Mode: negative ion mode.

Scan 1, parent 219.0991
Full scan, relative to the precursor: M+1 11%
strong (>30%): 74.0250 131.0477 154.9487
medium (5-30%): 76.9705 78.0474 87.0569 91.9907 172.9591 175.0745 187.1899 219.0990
Best ion formula, uncertain: C8H15N2O5-. tR 12.2 min. Energy setting: 53.

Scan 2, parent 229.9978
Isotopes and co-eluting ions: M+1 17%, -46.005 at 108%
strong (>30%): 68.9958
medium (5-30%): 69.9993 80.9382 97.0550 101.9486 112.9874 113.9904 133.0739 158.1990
Best ion formula, uncertain: C4H3F6O4-. What was isolated is the M+1 isotope of that ion. tR 12.2 min. Energy setting: 53.

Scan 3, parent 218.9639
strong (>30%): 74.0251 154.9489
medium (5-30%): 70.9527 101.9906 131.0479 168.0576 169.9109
Best ion formula, uncertain: C3H7O7S2-. A better scan would help confirm this. Some main peaks are unassigned, so the spectrum may be mixed. The spectrum may be mixed. tR 12.2 min. Energy setting: 53.

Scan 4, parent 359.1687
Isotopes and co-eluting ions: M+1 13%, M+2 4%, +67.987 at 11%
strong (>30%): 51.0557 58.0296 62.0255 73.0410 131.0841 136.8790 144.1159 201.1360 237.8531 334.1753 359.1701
Best ion formula, uncertain: C13H23N6O6-. tR 12.3 min. Energy setting: 53.
Assigned peaks: m/z 58.0296 C2H4NO-; m/z 62.0255 CH4NO2-; m/z 73.0410 C2H5N2O-; m/z 201.1360 C8H17N4O2-; m/z 359.1701 precursor

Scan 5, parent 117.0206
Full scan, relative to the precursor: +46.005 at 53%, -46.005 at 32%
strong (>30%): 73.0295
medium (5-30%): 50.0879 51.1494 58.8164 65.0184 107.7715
Best ion formula, uncertain: C5HN4-. This ion alone may not settle the call. tR 12.3 min. Energy setting: 53.

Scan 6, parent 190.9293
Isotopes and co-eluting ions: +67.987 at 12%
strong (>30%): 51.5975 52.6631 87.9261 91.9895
Likely inorganic or metal-containing ion. A better scan would help confirm this. tR 12.3 min. Energy setting: 53.

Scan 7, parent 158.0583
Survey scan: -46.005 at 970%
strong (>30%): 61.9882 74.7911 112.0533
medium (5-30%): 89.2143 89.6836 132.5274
Best ion formula, uncertain: C3H13NO4P-. tR 12.3 min. Energy setting: 53.

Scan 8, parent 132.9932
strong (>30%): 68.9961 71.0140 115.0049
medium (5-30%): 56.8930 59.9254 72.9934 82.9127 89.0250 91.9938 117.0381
Low-mass fragments fit 71.0140 C3H3O2-. The spectrum may be mixed. tR 12.3 min. Energy setting: 53.

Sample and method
Instrument: Thermo Q Exactive Orbitrap
Sample metadata: run type: pooled QC; material: Duodenum; chromatography: HILIC; Merck SeQuant ZIC-HILIC (150 x 2.1 mm, 5 µm); treatment group: Quality Control; sample source: Quality Control
Data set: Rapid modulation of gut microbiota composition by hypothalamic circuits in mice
